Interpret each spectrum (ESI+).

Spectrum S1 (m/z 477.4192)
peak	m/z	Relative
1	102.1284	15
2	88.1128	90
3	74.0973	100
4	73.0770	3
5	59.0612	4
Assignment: Tentative formulas, best first: C33H53N2+, score 0.74. If C33H53N2+: fragment formulas: 102.1284 C6H16N+, 88.1128 C5H14N+, 74.0973 C4H12N+, 59.0612 C2H7N2+. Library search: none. Eluted at 371 s.

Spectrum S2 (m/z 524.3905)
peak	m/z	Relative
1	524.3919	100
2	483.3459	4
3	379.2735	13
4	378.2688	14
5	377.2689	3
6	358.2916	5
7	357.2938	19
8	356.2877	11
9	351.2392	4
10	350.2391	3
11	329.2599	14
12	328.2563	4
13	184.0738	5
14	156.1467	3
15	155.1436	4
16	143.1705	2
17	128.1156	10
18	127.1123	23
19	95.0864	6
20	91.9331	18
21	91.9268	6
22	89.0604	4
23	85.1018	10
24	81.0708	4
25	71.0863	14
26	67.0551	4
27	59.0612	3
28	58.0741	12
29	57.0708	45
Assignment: Small ions: 95.0864 C7H11+, 89.0604 C4H9O2+, 85.1018 C6H13+, 81.0708 C6H9+, 71.0863 C5H11+, 67.0551 C5H7+, 59.0612 C2H7N2+, 57.0708 C4H9+. No formula scored well. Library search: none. Eluted at 628 s.

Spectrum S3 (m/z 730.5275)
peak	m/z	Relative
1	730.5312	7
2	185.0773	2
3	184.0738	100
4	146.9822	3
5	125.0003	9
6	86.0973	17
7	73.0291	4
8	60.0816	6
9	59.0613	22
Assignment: Small ions: 86.0973 C5H12N+, 60.0816 C3H10N+, 59.0613 C2H7N2+. No formula scored well. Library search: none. Eluted at 730 s.

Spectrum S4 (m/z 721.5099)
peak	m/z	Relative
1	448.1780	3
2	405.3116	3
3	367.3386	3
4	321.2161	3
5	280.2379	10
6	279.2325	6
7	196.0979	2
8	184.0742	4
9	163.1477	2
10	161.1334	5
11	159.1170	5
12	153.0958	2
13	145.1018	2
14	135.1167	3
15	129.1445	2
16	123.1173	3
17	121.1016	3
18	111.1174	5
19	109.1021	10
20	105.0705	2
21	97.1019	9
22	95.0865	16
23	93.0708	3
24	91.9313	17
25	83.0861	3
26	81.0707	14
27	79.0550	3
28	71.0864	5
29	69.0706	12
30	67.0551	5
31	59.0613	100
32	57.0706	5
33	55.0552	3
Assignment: Small ions: 109.1021 C8H13+, 97.1019 C7H13+, 95.0865 C7H11+, 81.0707 C6H9+, 71.0864 C5H11+, 69.0706 C5H9+, 67.0551 C5H7+, 59.0613 C2H7N2+. No formula scored well. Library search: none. Eluted at 954 s.

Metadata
Sample origin: Homo sapiens
Acquired on: Q-Exactive
Preparation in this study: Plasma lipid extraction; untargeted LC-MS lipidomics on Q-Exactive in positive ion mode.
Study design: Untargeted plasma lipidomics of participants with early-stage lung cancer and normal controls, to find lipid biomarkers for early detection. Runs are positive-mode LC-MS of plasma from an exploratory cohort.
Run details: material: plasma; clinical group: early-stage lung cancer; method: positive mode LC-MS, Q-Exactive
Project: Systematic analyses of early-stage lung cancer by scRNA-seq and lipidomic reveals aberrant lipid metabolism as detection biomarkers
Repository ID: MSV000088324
